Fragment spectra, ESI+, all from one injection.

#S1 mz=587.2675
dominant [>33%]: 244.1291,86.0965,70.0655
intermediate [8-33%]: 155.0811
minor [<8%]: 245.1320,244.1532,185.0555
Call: Ion formula probably C24H39N6O11+. RT = 2.3 min.
Peak formulas, by exact mass: 244.1291 C10H18N3O4+; 185.0555 C7H9N2O4+; 155.0811 C7H11N2O2+; 86.0965 C5H12N+; 70.0655 C4H8N+

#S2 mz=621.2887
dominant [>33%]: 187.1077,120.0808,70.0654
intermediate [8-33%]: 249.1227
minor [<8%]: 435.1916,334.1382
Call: Ion formula probably C28H41N6O10+. RT = 2.4 min.
Peak formulas, by exact mass: 435.1916 C25H27N2O5+; 249.1227 C13H17N2O3+; 187.1077 C8H15N2O3+; 120.0808 C8H10N+; 70.0654 C4H8N+

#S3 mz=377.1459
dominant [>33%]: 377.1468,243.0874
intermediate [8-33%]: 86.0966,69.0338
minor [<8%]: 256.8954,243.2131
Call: [M+H]+ of C17H20N4O6; best candidate, uncertain: Riboflavin, Cc1cc2nc3c(=O)[nH]c(=O)nc-3n(CC(O)C(O)C(O)CO)c2cc1C. Likely class: Pteridines and derivatives. RT = 2.5 min.
Structure candidates for C17H20N4O6 [M+H]+, most likely first: Riboflavin, Cc1cc2nc3c(=O)[nH]c(=O)nc-3n(CC(O)C(O)C(O)CO)c2cc1C, p=0.68; Cc1ccc2c(nc3c(=O)[nH]c(=O)nc-3n2CC(O)C(O)C(O)CO)c1C, p=0.08; something else, p=0.24
Peak formulas, by exact mass: 377.1468 C17H21N4O6+ (precursor); 86.0966 C5H12N+; 69.0338 C4H5O+

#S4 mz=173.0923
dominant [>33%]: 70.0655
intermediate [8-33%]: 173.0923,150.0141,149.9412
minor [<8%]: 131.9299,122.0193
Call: Tentatively H-pro-gly-oh, O=C(O)CNC(=O)C1CCCN1 or a related isomer (C7H12N2O3, [M+H]+). RT = 2.5 min.
Structure candidates for C7H12N2O3 [M+H]+, most likely first: H-pro-gly-oh, O=C(O)CNC(=O)C1CCCN1, p=0.62; something else, p=0.38
Peak formulas, by exact mass: 173.0923 C7H13N2O3+ (precursor); 70.0655 C4H8N+

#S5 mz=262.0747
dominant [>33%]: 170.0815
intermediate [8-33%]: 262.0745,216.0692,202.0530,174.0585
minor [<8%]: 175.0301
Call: Ion formula probably C10H16NO5S+. Likely class: Carboxylic acids and derivatives. RT = 3.1 min.
Peak formulas, by exact mass: 262.0745 C10H16NO5S+ (precursor); 216.0692 C9H14NO3S+ (CH2O2 lost); 202.0530 C8H12NO3S+ (C2H4O2 lost); 174.0585 C7H12NO2S+ (C3H4O3 lost); 170.0815 C8H12NO3+ (C2H4O2S lost)

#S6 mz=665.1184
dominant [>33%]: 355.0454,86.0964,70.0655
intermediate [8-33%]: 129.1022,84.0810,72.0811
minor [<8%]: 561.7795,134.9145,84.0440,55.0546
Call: Small ions: 129.1022 C6H13N2O+, 86.0964 C5H12N+, 84.0810 C5H10N+, 72.0811 C4H10N+, 70.0655 C4H8N+, 55.0546 C4H7+. Commonly read as 86.0964 (leucine or isoleucine immonium), 70.0655 (proline immonium), though other structures fit. No formula scored well. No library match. RT = 3.6 min

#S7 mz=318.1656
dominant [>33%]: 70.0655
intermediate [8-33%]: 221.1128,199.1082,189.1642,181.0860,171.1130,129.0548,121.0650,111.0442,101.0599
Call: Tentatively Pro-Thr-Thr, CC(O)C(NC(=O)C(NC(=O)C1CCCN1)C(C)O)C(=O)O or a related isomer (C13H23N3O6, [M+H]+). RT = 3.9 min.
Structure candidates for C13H23N3O6 [M+H]+, most likely first: Pro-Thr-Thr, CC(O)C(NC(=O)C(NC(=O)C1CCCN1)C(C)O)C(=O)O, p=0.66; something else, p=0.34
Peak formulas, by exact mass: 221.1128 C8H17N2O5+ (C5H7NO lost); 199.1082 C9H15N2O3+; 181.0860 C10H13O3+; 171.1130 C8H15N2O2+; 129.0548 C6H9O3+; 121.0650 C8H9O+; 111.0442 C6H7O2+; 101.0599 C5H9O2+; 70.0655 C4H8N+

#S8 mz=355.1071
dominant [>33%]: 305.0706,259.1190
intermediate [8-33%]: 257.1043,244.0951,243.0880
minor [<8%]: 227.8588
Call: C14H19N4O5S+; most likely C14H18N4O5S as [M+H]+. No structure assigned. A better scan would help confirm this. RT = 4.1 min.
Peak formulas, by exact mass: 305.0706 C13H13N4O3S+ (CH6O2 lost); 259.1190 C13H15N4O2+ (CH4O3S lost); 257.1043 C13H13N4O2+ (CH6O3S lost); 244.0951 C12H12N4O2+•; 243.0880 C12H11N4O2+

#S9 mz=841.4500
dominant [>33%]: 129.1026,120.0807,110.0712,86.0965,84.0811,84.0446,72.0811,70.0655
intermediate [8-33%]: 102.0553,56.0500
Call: Small ions: 129.1026 C6H13N2O+, 120.0807 C8H10N+, 110.0712 C5H8N3+, 102.0553 C4H8NO2+, 86.0965 C5H12N+, 84.0811 C5H10N+, 84.0446 C4H6NO+, 72.0811 C4H10N+, 70.0655 C4H8N+, 56.0500 C3H6N+. Commonly read as 120.0807 (phenylalanine immonium), 110.0712 (histidine immonium), 86.0965 (leucine or isoleucine immonium), though other structures fit. No formula scored well. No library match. RT = 4.2 min

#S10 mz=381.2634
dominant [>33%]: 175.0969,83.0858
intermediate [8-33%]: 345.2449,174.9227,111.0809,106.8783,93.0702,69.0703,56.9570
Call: Ion formula probably C22H37O5+. RT = 4.3 min.
Structure candidates for C22H36O5 [M+H]+, most likely first: CC(C)C(CC=C1CC(CO)(COC(=O)C2CCCCC2)OC1=O)C(C)C, p=0.10; Phanerosporic acid, CC(O)CCCCCCCCCCCCCc1cc(O)cc(O)c1C(=O)O, p=0.05; something else, p=0.85
Peak formulas, by exact mass: 175.0969 C8H15O4+; 111.0809 C7H11O+; 93.0702 C7H9+; 83.0858 C6H11+; 69.0703 C5H9+

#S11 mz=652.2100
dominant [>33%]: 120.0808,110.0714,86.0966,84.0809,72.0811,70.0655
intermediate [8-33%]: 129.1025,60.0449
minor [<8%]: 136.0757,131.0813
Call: Small ions: 136.0757 C8H10NO+, 131.0813 C5H11N2O2+, 129.1025 C6H13N2O+, 120.0808 C8H10N+, 110.0714 C5H8N3+, 86.0966 C5H12N+, 84.0809 C5H10N+, 72.0811 C4H10N+, 70.0655 C4H8N+, 60.0449 C2H6NO+. Commonly read as 120.0808 (phenylalanine immonium), 110.0714 (histidine immonium), 86.0966 (leucine or isoleucine immonium), though other structures fit. No formula scored well. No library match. RT = 4.4 min

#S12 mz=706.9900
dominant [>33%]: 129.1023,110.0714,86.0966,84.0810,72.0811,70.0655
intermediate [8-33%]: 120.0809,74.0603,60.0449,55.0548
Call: Small ions: 129.1023 C6H13N2O+, 120.0809 C8H10N+, 110.0714 C5H8N3+, 86.0966 C5H12N+, 84.0810 C5H10N+, 74.0603 C3H8NO+, 72.0811 C4H10N+, 70.0655 C4H8N+, 60.0449 C2H6NO+, 55.0548 C4H7+. Commonly read as 120.0809 (phenylalanine immonium), 110.0714 (histidine immonium), 86.0966 (leucine or isoleucine immonium), though other structures fit. No formula scored well. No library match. RT = 4.4 min

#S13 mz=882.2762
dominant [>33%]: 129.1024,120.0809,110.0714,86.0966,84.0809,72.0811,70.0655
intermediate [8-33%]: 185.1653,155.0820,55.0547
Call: Small ions: 155.0820 C7H11N2O2+, 129.1024 C6H13N2O+, 120.0809 C8H10N+, 110.0714 C5H8N3+, 86.0966 C5H12N+, 84.0809 C5H10N+, 72.0811 C4H10N+, 70.0655 C4H8N+, 55.0547 C4H7+. Commonly read as 120.0809 (phenylalanine immonium), 110.0714 (histidine immonium), 86.0966 (leucine or isoleucine immonium), though other structures fit. No formula scored well. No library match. RT = 4.5 min

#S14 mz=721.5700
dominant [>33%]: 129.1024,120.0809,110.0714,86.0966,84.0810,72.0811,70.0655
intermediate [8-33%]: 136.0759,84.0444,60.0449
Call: Small ions: 136.0759 C8H10NO+, 129.1024 C6H13N2O+, 120.0809 C8H10N+, 110.0714 C5H8N3+, 86.0966 C5H12N+, 84.0810 C5H10N+, 84.0444 C4H6NO+, 72.0811 C4H10N+, 70.0655 C4H8N+, 60.0449 C2H6NO+. Commonly read as 120.0809 (phenylalanine immonium), 110.0714 (histidine immonium), 86.0966 (leucine or isoleucine immonium), though other structures fit. No formula scored well. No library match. RT = 4.5 min

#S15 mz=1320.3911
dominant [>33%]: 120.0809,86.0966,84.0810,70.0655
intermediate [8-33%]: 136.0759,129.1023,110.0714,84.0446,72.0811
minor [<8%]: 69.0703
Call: Small ions: 136.0759 C8H10NO+, 129.1023 C6H13N2O+, 120.0809 C8H10N+, 110.0714 C5H8N3+, 86.0966 C5H12N+, 84.0810 C5H10N+, 84.0446 C4H6NO+, 72.0811 C4H10N+, 70.0655 C4H8N+, 69.0703 C5H9+. Commonly read as 136.0759 (tyrosine immonium), 120.0809 (phenylalanine immonium), 110.0714 (histidine immonium), though other structures fit. No formula scored well. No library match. RT = 4.5 min

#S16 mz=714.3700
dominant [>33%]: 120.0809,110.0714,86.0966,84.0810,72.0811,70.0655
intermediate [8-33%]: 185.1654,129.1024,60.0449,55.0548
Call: Small ions: 129.1024 C6H13N2O+, 120.0809 C8H10N+, 110.0714 C5H8N3+, 86.0966 C5H12N+, 84.0810 C5H10N+, 72.0811 C4H10N+, 70.0655 C4H8N+, 60.0449 C2H6NO+, 55.0548 C4H7+. Commonly read as 120.0809 (phenylalanine immonium), 110.0714 (histidine immonium), 86.0966 (leucine or isoleucine immonium), though other structures fit. No formula scored well. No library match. RT = 4.5 min

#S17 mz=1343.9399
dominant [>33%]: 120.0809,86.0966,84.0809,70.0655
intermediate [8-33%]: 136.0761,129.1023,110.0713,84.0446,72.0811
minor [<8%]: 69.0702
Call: Small ions: 136.0761 C8H10NO+, 129.1023 C6H13N2O+, 120.0809 C8H10N+, 110.0713 C5H8N3+, 86.0966 C5H12N+, 84.0809 C5H10N+, 84.0446 C4H6NO+, 72.0811 C4H10N+, 70.0655 C4H8N+, 69.0702 C5H9+. Commonly read as 136.0761 (tyrosine immonium), 120.0809 (phenylalanine immonium), 110.0713 (histidine immonium), though other structures fit. No formula scored well. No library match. RT = 4.5 min

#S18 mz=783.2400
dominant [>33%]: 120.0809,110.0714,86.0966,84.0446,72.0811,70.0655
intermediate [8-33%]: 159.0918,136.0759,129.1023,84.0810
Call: Small ions: 159.0918 C10H11N2+, 136.0759 C8H10NO+, 129.1023 C6H13N2O+, 120.0809 C8H10N+, 110.0714 C5H8N3+, 86.0966 C5H12N+, 84.0810 C5H10N+, 84.0446 C4H6NO+, 72.0811 C4H10N+, 70.0655 C4H8N+. Commonly read as 136.0759 (tyrosine immonium), 120.0809 (phenylalanine immonium), 110.0714 (histidine immonium), though other structures fit. No formula scored well. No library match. RT = 4.6 min

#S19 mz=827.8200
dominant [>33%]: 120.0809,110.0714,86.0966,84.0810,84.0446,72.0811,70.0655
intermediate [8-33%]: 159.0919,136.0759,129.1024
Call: Small ions: 159.0919 C10H11N2+, 136.0759 C8H10NO+, 129.1024 C6H13N2O+, 120.0809 C8H10N+, 110.0714 C5H8N3+, 86.0966 C5H12N+, 84.0810 C5H10N+, 84.0446 C4H6NO+, 72.0811 C4H10N+, 70.0655 C4H8N+. Commonly read as 136.0759 (tyrosine immonium), 120.0809 (phenylalanine immonium), 110.0714 (histidine immonium), though other structures fit. No formula scored well. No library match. RT = 4.6 min

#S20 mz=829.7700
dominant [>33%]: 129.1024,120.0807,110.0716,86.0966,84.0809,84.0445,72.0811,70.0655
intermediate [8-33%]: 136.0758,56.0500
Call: Small ions: 136.0758 C8H10NO+, 129.1024 C6H13N2O+, 120.0807 C8H10N+, 110.0716 C5H8N3+, 86.0966 C5H12N+, 84.0809 C5H10N+, 84.0445 C4H6NO+, 72.0811 C4H10N+, 70.0655 C4H8N+, 56.0500 C3H6N+. Commonly read as 136.0758 (tyrosine immonium), 120.0807 (phenylalanine immonium), 110.0716 (histidine immonium), though other structures fit. No formula scored well. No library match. RT = 4.9 min

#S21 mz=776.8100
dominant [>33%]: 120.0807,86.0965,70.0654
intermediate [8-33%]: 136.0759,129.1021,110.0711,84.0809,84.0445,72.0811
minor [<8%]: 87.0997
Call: Small ions: 136.0759 C8H10NO+, 129.1021 C6H13N2O+, 120.0807 C8H10N+, 110.0711 C5H8N3+, 86.0965 C5H12N+, 84.0809 C5H10N+, 84.0445 C4H6NO+, 72.0811 C4H10N+, 70.0654 C4H8N+. Commonly read as 136.0759 (tyrosine immonium), 120.0807 (phenylalanine immonium), 110.0711 (histidine immonium), though other structures fit. No formula scored well. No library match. RT = 5.1 min

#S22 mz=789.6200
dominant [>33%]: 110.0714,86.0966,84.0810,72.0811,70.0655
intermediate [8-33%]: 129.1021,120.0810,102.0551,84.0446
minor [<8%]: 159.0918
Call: Small ions: 159.0918 C10H11N2+, 129.1021 C6H13N2O+, 120.0810 C8H10N+, 110.0714 C5H8N3+, 102.0551 C4H8NO2+, 86.0966 C5H12N+, 84.0810 C5H10N+, 84.0446 C4H6NO+, 72.0811 C4H10N+, 70.0655 C4H8N+. Commonly read as 120.0810 (phenylalanine immonium), 110.0714 (histidine immonium), 84.0810 (lysine or pipecolate immonium), though other structures fit. No formula scored well. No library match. RT = 5.1 min

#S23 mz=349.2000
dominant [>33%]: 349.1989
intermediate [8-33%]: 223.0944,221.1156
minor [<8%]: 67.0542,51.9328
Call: C18H30NaO5+; most likely C18H30O5 as [M+Na]+. No structure assigned. RT = 5.1 min.
Peak formulas, by exact mass: 349.1989 C18H30NaO5+ (precursor); 223.0944 C10H16NaO4+; 221.1156 C11H18NaO3+; 67.0542 C5H7+

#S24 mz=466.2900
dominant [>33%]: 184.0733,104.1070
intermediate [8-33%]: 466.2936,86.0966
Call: C22H45NO7P+; most likely C22H44NO7P as [M+H]+. No structure assigned. Likely class: Glycerophospholipids. RT = 5.3 min.
Peak formulas, by exact mass: 466.2936 C22H45NO7P+ (precursor); 184.0733 C5H15NO4P+; 104.1070 C5H14NO+; 86.0966 C5H12N+

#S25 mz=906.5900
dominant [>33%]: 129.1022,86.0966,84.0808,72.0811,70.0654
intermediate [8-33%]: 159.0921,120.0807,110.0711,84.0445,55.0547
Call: Small ions: 159.0921 C10H11N2+, 129.1022 C6H13N2O+, 120.0807 C8H10N+, 110.0711 C5H8N3+, 86.0966 C5H12N+, 84.0808 C5H10N+, 84.0445 C4H6NO+, 72.0811 C4H10N+, 70.0654 C4H8N+, 55.0547 C4H7+. Commonly read as 120.0807 (phenylalanine immonium), 86.0966 (leucine or isoleucine immonium), 84.0808 (lysine or pipecolate immonium), though other structures fit. No formula scored well. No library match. RT = 5.5 min

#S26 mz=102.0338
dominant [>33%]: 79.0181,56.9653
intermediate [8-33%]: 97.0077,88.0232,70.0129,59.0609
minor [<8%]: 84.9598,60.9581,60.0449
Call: No formula scored well. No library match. RT = 5.6 min

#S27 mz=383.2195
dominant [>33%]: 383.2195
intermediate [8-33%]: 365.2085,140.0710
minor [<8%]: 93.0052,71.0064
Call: Ion formula probably C22H32NaO4+. RT = 5.7 min

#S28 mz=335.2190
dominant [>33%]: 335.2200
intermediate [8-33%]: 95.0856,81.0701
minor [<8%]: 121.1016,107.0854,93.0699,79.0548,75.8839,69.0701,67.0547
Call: C18H32NaO4+; most likely C18H32O4 as [M+Na]+. No structure assigned. A better scan would help confirm this. RT = 5.7 min.
Peak formulas, by exact mass: 335.2200 C18H32NaO4+ (precursor); 121.1016 C9H13+; 107.0854 C8H11+; 95.0856 C7H11+; 93.0699 C7H9+; 81.0701 C6H9+; 79.0548 C6H7+; 69.0701 C5H9+; 67.0547 C5H7+

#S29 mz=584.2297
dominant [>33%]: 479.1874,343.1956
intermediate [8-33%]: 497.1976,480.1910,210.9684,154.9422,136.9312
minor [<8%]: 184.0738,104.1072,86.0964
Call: Small ions: 104.1072 C5H14NO+, 86.0964 C5H12N+. No formula scored well. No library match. RT = 6.0 min

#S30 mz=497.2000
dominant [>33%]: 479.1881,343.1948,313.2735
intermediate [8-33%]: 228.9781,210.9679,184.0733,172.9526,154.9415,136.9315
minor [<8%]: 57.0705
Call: Small ions: 57.0705 C4H9+. No formula scored well. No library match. RT = 6.0 min

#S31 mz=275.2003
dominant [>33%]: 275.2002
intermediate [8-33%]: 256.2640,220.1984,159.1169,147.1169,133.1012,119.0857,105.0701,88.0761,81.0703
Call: Small ions: 159.1169 C12H15+, 147.1169 C11H15+, 133.1012 C10H13+, 119.0857 C9H11+, 105.0701 C8H9+, 81.0703 C6H9+. No formula scored well. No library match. RT = 6.2 min

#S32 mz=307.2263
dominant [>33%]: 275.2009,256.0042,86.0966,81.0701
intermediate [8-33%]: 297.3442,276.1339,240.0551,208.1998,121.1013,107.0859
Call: Neutral losses: CH4O to 275.2009. Small ions: 121.1013 C9H13+, 107.0859 C8H11+, 86.0966 C5H12N+, 81.0701 C6H9+. Commonly read as 86.0966 (leucine or isoleucine immonium), though other structures fit. No formula scored well. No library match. RT = 6.2 min

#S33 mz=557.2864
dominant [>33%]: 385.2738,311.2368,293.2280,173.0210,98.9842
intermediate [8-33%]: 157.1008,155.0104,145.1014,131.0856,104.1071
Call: Tentatively the lipid LPG 22:6 (C28H45O9P, [M+H]+). A better scan would help confirm this. RT = 6.2 min.
Peak formulas, by exact mass: 385.2738 C25H37O3+; 311.2368 C22H31O+; 173.0210 C3H10O6P+; 157.1008 C12H13+; 155.0104 C3H8O5P+; 145.1014 C11H13+; 131.0856 C10H11+; 98.9842 H4O4P+

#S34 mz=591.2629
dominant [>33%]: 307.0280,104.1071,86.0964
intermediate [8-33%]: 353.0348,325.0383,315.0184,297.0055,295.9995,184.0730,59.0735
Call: Small ions: 104.1071 C5H14NO+, 86.0964 C5H12N+. Commonly read as 104.1071 (choline), though other structures fit. No formula scored well. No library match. RT = 6.2 min

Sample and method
Sample origin: Mus musculus
Mass spectrometer: Q Exactive
Preparation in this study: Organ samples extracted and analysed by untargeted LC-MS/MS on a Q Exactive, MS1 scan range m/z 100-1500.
Sex: female
Material: lung
Data set: ABX 3D Mouse Plates 22-28
Tags: 3DMouse
